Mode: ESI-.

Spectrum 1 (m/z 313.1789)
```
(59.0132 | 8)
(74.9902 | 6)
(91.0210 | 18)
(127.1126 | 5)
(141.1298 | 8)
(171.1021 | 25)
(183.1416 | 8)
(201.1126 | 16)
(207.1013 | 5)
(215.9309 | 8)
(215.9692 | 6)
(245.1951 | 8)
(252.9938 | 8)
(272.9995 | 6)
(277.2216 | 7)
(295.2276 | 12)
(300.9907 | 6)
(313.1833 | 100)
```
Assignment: Ion formula probably C18H26NaO3-. This ion alone may not settle the call. The spectrum may be mixed. RT 450 s. Collision energy 40.

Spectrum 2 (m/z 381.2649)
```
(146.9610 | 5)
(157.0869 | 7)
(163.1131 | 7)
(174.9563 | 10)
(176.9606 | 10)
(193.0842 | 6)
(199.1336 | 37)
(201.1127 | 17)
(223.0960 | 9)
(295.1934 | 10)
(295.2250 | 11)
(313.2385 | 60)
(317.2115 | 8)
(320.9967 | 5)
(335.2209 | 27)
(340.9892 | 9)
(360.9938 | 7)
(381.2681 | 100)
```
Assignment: Neutral losses: C2H6O to 335.2209. The spectrum may be mixed. RT 445 s. Collision energy 40.

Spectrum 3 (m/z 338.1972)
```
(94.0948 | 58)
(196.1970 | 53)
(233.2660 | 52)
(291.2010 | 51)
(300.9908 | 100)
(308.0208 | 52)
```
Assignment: Ion formula probably C18H28NO5-. Some main peaks are unassigned, so the spectrum may be mixed. RT 442 s. Collision energy 40.

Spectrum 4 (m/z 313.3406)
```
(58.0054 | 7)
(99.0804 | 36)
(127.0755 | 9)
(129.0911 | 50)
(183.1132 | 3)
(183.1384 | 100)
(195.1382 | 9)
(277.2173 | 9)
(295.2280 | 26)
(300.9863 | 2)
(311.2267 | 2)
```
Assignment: No annotation. The spectrum may be mixed. RT 433 s. Collision energy 40.

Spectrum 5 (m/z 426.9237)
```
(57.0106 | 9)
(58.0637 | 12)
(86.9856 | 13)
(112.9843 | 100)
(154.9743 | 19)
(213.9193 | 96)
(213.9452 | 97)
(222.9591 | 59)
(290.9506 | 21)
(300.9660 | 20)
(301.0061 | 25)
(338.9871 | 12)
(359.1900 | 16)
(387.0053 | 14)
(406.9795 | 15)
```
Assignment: Likely inorganic or metal-containing ion. Confidence 0.65. The spectrum may be mixed. RT 439 s. Collision energy 40.

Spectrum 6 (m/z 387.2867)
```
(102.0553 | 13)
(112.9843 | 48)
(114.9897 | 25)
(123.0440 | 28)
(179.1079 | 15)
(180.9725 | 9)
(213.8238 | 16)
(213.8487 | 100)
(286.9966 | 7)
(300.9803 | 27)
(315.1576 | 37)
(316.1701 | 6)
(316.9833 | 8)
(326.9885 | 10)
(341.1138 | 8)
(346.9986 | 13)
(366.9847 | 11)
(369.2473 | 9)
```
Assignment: Unknown. The spectrum may be mixed. RT 442 s. Collision energy 40.

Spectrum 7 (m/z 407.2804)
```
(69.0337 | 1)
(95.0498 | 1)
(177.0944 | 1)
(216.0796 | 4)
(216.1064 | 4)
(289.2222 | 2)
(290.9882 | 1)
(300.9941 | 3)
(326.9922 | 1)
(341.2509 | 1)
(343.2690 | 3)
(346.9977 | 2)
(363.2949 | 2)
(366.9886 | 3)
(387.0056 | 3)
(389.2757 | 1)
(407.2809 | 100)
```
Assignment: No annotation. RT 434 s. Collision energy 40.

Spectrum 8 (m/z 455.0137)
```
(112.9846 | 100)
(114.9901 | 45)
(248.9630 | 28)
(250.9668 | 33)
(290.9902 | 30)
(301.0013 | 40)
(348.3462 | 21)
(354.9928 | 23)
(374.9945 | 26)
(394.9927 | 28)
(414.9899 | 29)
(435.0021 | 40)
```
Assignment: Likely inorganic or metal-containing ion. A better scan would help confirm this. Confidence 0.78. The spectrum may be mixed. RT 438 s. Collision energy 40.

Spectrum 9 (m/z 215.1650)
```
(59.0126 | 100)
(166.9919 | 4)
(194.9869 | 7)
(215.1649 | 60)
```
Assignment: [M-H]- of C12H24O3; probably 3-hydroxylauric acid, CCCCCCCCCC(O)CC(=O)O or a near isomer. Confidence 0.73. RT 442 s. Collision energy 40.
Peak assignments: 59.0126: C2H3O2-; 215.1649: precursor
Ranked candidates for C12H24O3 [M-H]-: 3-hydroxylauric acid, CCCCCCCCCC(O)CC(=O)O: 0.73; something else: 0.27

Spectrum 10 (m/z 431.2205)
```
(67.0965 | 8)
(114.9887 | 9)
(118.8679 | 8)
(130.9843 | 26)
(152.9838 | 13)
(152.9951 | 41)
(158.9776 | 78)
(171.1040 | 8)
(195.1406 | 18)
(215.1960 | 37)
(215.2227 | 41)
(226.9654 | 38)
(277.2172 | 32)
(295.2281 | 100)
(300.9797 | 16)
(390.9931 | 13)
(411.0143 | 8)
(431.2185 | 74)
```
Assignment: Ion formula probably C21H36O7P-. This ion alone may not settle the call. The spectrum may be mixed. RT 445 s. Collision energy 40.

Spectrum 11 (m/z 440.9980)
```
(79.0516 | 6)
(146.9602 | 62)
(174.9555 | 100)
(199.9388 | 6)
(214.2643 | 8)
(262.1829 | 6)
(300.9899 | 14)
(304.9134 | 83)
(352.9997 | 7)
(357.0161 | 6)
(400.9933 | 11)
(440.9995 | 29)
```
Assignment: Likely inorganic or metal-containing ion. A better scan would help confirm this. Confidence 0.78. The spectrum may be mixed. RT 447 s. Collision energy 40.

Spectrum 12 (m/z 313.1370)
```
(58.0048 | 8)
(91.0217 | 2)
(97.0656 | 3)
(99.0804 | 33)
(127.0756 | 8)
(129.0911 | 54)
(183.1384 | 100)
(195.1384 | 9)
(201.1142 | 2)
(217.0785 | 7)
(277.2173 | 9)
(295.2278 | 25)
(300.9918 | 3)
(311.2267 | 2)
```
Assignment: Unassigned. The spectrum may be mixed. RT 434 s. Collision energy 40.

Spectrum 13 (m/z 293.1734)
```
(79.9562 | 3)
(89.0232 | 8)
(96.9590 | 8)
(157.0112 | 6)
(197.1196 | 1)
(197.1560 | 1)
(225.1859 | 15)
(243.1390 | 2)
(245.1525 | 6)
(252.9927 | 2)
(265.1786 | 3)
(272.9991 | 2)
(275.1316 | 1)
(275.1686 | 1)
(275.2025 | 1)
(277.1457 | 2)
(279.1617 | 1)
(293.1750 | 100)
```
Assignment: Ion formula probably C17H25O4-. RT 440 s. Collision energy 40.

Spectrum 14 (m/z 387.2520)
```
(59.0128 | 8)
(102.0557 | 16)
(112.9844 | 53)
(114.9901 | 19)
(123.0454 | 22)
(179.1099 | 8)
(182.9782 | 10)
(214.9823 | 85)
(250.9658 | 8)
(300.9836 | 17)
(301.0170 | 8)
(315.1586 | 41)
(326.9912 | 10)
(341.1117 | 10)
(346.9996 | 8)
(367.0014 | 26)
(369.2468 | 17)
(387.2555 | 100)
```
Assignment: No confident match or formula. The spectrum may be mixed. RT 442 s. Collision energy 40.

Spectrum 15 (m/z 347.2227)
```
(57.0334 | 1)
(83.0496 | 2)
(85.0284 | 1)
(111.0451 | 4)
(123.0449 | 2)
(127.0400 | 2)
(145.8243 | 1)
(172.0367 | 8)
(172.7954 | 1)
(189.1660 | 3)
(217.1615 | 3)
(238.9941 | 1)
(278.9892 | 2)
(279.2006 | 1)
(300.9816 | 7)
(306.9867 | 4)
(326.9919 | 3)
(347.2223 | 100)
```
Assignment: The ion is C21H31O4-. RT 449 s. Collision energy 40.

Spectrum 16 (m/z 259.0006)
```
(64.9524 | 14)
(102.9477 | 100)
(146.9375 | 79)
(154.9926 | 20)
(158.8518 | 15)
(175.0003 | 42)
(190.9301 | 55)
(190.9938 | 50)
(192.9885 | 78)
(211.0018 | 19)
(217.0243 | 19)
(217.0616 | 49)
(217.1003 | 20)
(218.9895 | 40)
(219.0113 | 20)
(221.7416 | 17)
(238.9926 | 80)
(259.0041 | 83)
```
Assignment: Likely copper adduct ion: CuC6H11N3O3Na-. Confidence 0.67. The spectrum may be mixed. RT 434 s. Collision energy 40.

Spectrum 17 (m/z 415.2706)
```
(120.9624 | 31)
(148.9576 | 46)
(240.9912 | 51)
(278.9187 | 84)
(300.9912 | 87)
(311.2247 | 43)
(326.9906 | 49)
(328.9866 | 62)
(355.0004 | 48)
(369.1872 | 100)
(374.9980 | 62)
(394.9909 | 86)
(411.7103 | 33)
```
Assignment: Ion formula probably C22H39O7-. A better scan would help confirm this. Some main peaks are unassigned, so the spectrum may be mixed. The spectrum may be mixed. RT 443 s. Collision energy 40.

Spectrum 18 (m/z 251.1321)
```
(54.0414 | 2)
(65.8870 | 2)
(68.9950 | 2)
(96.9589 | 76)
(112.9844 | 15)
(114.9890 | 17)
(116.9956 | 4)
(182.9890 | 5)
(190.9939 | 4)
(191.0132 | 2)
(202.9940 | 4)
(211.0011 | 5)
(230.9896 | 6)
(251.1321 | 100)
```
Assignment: Ranked ion formulas (unconfirmed): C11H23O4S- (24% of fragment height). The spectrum may be mixed. RT 447 s. Collision energy 40.

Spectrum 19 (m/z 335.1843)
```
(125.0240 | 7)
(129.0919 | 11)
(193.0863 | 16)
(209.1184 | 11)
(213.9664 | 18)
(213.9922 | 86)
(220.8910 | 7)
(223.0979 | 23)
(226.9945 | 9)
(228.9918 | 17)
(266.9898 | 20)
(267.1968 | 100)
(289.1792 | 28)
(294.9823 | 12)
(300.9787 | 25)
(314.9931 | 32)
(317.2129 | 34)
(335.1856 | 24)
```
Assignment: Ion formula probably C17H28NaO5-. This ion alone may not settle the call. The spectrum may be mixed. RT 443 s. Collision energy 40.

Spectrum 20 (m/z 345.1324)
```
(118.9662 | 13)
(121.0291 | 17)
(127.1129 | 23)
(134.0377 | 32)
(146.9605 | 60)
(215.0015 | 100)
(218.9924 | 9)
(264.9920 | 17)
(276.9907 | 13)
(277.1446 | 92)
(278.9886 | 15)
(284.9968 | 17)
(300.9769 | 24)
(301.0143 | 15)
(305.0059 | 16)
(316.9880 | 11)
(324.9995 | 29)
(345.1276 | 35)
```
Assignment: Ion formula probably C17H22NaO6-. This ion alone may not settle the call. Some main peaks are unassigned, so the spectrum may be mixed. The spectrum may be mixed. RT 441 s. Collision energy 40.

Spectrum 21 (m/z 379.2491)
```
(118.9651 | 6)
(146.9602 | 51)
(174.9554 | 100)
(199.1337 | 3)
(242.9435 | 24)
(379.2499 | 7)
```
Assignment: Ion formula probably C22H35O5-. Some main peaks are unassigned, so the spectrum may be mixed. The spectrum may be mixed. RT 447 s. Collision energy 40.

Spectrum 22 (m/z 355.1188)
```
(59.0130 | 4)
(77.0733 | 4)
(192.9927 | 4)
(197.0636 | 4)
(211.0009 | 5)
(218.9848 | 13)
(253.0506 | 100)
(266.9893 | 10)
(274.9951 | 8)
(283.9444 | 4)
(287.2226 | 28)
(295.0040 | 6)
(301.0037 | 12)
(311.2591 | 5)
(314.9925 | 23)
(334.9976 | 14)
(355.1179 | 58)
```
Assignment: Ion C20H19O6-, likely [M-H]- of C20H20O6; structure open. The spectrum may be mixed. RT 436 s. Collision energy 40.

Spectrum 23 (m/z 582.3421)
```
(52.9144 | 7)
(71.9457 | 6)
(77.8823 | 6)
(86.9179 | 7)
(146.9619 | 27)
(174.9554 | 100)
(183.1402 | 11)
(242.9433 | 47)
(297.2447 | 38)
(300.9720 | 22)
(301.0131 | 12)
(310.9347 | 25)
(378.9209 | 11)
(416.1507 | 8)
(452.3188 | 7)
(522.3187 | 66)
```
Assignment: Ion formula probably C27H53NO10P-. This spectrum alone may not be enough to confirm it. Some main peaks are unassigned, so the spectrum may be mixed. The spectrum may be mixed. RT 448 s. Collision energy 40.

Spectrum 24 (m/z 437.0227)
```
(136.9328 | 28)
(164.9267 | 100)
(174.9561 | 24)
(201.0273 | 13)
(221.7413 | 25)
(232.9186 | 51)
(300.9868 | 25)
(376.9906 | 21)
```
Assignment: Likely inorganic or metal-containing ion. Confidence 0.80. The spectrum may be mixed. RT 447 s. Collision energy 40.

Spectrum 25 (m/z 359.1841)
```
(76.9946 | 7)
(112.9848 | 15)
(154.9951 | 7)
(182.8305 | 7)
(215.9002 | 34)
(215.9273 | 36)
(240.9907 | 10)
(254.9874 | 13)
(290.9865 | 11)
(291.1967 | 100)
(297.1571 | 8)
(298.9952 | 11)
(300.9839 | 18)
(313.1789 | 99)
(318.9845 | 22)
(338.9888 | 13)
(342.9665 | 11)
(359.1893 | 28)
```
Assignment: Ion formula probably C19H28NaO5-. This ion alone may not settle the call. The spectrum may be mixed. RT 449 s. Collision energy 40.

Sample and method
Species: Triticum aestivum
MS platform: Thermo Q Exactive HF-X Orbitrap
Preparation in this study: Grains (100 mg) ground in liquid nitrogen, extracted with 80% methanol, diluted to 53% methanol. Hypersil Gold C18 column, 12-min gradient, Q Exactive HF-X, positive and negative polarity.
This injection: extract: 80% methanol; strain: Zhoumai 22; material: grain; method: negative polarity, C18; chromatography: Reversed phase; Thermo Hypersil GOLD C18 (100 x 2.1mm, 1.9um)
Title: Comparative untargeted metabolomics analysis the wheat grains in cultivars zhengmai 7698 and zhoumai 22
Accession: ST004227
